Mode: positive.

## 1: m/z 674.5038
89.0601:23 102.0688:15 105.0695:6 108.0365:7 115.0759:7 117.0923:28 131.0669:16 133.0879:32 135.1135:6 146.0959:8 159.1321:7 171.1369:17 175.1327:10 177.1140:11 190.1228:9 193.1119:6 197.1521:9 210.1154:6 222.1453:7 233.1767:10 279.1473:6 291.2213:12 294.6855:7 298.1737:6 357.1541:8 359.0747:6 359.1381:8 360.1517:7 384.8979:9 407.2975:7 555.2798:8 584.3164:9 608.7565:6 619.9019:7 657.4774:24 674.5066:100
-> Composition C33H72NO12+; not identified further. A better scan would help confirm this. Eluted at 5.3 min.

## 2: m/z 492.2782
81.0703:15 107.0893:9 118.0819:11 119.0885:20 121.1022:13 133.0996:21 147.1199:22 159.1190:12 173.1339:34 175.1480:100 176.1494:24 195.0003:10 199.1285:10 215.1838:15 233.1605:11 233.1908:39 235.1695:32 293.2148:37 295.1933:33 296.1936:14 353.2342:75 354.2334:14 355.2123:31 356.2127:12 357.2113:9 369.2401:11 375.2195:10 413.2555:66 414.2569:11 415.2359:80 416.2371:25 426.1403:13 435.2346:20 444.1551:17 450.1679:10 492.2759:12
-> Best ion formula, uncertain: C23H42NO10+. A better scan would help confirm this. Eluted at 5.3 min.

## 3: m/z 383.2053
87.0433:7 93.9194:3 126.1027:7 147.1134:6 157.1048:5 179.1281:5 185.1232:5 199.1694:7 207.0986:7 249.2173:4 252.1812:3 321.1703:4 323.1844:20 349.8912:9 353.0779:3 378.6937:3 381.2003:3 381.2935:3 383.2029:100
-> Precursor loses C2H4O2 to 323.1844. Low-mass fragments fit 87.0433 C4H7O2+. Eluted at 5.4 min.

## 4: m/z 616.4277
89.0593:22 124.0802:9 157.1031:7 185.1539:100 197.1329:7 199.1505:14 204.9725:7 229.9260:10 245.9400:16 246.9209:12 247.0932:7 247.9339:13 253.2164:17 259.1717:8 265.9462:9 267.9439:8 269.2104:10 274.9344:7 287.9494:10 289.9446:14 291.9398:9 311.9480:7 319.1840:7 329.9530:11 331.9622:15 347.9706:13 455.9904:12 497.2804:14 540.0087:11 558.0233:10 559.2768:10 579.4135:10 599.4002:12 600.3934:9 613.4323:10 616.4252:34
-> Best ion formula, uncertain: C29H62NO12+. Eluted at 5.3 min.

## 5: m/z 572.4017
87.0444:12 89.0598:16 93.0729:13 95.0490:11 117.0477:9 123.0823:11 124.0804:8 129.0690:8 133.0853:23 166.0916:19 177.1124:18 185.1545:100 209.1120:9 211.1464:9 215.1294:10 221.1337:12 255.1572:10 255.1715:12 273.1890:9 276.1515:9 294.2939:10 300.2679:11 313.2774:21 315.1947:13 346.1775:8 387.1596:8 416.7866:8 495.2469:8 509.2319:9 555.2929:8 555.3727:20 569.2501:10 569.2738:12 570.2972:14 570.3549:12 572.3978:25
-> Precursor loses NH3 to 555.3727. Low-mass fragments fit 129.0690 C10H9+, 89.0598 C4H9O2+, 87.0444 C4H7O2+. Commonly read as 89.0598 (polyethylene glycol unit), though other structures fit. Eluted at 5.3 min.

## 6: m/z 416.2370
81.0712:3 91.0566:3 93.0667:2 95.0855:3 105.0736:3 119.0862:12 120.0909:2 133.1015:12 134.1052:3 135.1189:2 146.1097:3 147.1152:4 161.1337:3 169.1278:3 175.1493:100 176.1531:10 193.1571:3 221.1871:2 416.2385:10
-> Best ion formula, uncertain: C23H34N3O2S+. A better scan would help confirm this. Eluted at 5.4 min.

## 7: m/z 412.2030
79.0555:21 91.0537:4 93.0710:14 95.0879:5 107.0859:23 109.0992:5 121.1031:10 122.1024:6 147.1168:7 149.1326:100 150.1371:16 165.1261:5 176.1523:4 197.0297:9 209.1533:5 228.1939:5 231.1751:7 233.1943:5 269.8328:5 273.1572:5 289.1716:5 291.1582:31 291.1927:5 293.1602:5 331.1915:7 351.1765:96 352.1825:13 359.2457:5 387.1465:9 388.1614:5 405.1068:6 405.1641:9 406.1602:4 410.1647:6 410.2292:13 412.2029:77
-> Ion C19H32NaO8+, likely [M+Na]+ of C19H32O8; structure open. Class: Carboxylic acids and derivatives. The selected precursor is its M+1 isotope peak. Confidence 0.88. Eluted at 5.3 min.

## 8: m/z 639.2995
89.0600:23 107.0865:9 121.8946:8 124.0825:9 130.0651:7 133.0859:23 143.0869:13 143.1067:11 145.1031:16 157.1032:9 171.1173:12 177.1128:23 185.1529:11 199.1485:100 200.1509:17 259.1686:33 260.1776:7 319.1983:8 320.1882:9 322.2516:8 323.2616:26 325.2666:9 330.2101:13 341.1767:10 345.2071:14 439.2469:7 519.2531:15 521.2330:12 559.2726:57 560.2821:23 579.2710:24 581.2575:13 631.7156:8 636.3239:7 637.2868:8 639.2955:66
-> Best ion formula, uncertain: C30H48NaO13+. A better scan would help confirm this. Confidence 0.78. Eluted at 5.3 min.
Peak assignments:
89.0600 C4H9O2+
143.1067 C8H15O2+
171.1173 C13H15+
185.1529 C11H21O2+
199.1485 C15H19+
259.1686 C17H23O2+
345.2071 C21H29O4+
519.2531 C26H40NaO9+ loss of C4H8O4
521.2330 C25H38NaO10+ loss of C5H10O3
639.2955 precursor

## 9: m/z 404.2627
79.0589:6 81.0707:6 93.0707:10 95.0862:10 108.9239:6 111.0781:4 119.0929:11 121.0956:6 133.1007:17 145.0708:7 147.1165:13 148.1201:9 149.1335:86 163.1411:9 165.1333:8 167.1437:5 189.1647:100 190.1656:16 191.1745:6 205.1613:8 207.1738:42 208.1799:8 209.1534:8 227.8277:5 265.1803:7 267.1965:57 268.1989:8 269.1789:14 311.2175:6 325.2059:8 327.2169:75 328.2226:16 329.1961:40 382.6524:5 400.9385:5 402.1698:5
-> Ion C20H38NO7+, likely [M+NH4]+ of C20H34O7; structure open. Confidence 0.95. Eluted at 5.2 min.
Peak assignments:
81.0707 C6H9+
95.0862 C7H11+
147.1165 C11H15+
167.1437 C11H19O+
207.1738 C14H23O+ loss of C6H15NO6
209.1534 C13H21O2+ loss of C7H17NO5
267.1965 C16H27O3+ loss of C4H11NO4
327.2169 C18H31O5+ loss of C2H7NO2
329.1961 C17H29O6+ loss of C3H9NO

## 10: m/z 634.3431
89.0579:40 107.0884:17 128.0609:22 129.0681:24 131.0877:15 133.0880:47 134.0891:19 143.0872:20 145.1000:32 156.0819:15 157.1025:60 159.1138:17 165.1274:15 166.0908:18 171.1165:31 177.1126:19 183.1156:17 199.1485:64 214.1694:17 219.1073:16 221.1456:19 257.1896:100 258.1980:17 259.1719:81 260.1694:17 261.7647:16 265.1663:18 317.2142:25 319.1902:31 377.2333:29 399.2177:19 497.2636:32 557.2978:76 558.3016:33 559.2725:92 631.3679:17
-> Best ion formula, uncertain: C30H52NO13+. Another ion of the same compound would help confirm this. Confidence 0.69. Eluted at 5.3 min.
Peak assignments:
128.0609 C10H8+•
145.1000 C11H13+
165.1274 C11H17O+
171.1165 C13H15+
183.1156 C14H15+
199.1485 C15H19+
257.1896 C18H25O+
258.1980 C18H26O+•
265.1663 C15H23NO3+•
317.2142 C23H27N+•
319.1902 C19H27O4+
377.2333 C22H33O5+
497.2636 C25H39NO9+•
557.2978 C28H45O11+ loss of C2H7NO2
559.2725 C27H43O12+ loss of C3H9NO

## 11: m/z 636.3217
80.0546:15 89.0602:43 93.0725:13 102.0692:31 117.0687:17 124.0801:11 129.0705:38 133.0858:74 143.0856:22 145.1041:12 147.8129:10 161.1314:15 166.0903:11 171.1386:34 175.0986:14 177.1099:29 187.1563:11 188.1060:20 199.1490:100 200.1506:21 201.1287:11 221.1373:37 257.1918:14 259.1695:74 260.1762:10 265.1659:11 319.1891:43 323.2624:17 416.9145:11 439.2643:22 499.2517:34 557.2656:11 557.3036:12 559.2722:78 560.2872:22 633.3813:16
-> Low-mass fragments fit 171.1386 C10H19O2+, 161.1314 C12H17+, 143.0856 C11H11+, 129.0705 C10H9+, 89.0602 C4H9O2+. Commonly read as 89.0602 (polyethylene glycol unit), though other structures fit. Eluted at 5.2 min.

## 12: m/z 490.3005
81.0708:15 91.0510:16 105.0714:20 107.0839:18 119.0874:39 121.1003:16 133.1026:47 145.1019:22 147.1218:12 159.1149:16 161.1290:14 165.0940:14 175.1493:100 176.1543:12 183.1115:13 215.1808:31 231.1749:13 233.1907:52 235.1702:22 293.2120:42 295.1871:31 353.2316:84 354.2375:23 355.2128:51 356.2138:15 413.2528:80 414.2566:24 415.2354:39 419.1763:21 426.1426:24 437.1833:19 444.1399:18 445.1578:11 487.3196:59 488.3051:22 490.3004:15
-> Best ion formula, uncertain: C24H44NO9+. A better scan would help confirm this. Eluted at 5.4 min.

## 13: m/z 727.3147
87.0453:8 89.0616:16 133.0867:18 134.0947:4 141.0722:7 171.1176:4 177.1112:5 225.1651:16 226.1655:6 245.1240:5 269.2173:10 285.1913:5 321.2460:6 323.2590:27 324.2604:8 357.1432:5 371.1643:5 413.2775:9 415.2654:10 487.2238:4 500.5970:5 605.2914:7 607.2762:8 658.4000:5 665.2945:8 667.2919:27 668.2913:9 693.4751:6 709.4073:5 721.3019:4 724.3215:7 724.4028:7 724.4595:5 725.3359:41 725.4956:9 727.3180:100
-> Precursor loses C2H4O2 to 667.2919. Low-mass fragments fit 171.1176 C13H15+. Eluted at 5.4 min.

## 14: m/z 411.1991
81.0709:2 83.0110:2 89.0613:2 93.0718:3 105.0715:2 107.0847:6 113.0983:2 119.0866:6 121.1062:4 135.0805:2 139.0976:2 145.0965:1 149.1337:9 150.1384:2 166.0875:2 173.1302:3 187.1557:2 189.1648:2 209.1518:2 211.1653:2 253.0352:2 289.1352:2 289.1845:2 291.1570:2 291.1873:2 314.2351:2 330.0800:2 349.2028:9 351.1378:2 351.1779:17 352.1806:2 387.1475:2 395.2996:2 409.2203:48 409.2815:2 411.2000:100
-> Composition C19H32NaO8+; not identified further. A better scan would help confirm this. Eluted at 5.2 min.

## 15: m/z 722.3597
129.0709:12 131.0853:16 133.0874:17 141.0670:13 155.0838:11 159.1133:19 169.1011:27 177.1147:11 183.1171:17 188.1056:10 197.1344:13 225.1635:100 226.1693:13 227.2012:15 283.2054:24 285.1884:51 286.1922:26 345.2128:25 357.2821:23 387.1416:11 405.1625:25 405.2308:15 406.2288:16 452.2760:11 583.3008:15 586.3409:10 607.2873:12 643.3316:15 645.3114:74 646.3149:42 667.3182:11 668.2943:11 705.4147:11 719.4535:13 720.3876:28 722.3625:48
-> Best ion formula, uncertain: C33H56NO16+. A better scan would help confirm this. Confidence 0.73. Eluted at 5.4 min.
Peak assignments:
131.0853 C10H11+
169.1011 C13H13+
183.1171 C14H15+
188.1056 C12H14NO+
225.1635 C17H21+
227.2012 C14H27O2+
283.2054 C20H27O+
286.1922 C19H26O2+•
387.1416 C21H23O7+
405.1625 C17H27NO10+•
452.2760 C25H40O7+•
583.3008 C29H45NO11+•
586.3409 C26H52NO13+ loss of C7H4O3
643.3316 C32H51O13+ loss of CH5NO3
645.3114 C31H49O14+ loss of C2H7NO2
646.3149 C31H50O14+•
722.3625 precursor

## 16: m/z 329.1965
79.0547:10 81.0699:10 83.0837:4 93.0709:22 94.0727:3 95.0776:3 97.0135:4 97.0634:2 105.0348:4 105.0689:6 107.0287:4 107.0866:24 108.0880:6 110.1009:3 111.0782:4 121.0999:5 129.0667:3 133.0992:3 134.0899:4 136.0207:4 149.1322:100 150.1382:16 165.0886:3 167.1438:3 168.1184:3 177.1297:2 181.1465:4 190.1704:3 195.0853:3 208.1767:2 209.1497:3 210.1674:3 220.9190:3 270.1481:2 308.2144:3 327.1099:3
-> Ion C17H29O6+, likely [M+H]+ of C17H28O6; structure open. A better scan would help confirm this. Confidence 0.88. Eluted at 5.2 min.
Peak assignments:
79.0547 C6H7+
81.0699 C6H9+
105.0689 C8H9+
121.0999 C9H13+
149.1322 C11H17+ loss of C6H12O6

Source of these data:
Sample origin: Homo sapiens
Acquired on: maXis
Study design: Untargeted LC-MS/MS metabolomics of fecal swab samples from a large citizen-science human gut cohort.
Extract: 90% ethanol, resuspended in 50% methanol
Material: feces
Dataset: AmericanGut3K dataset
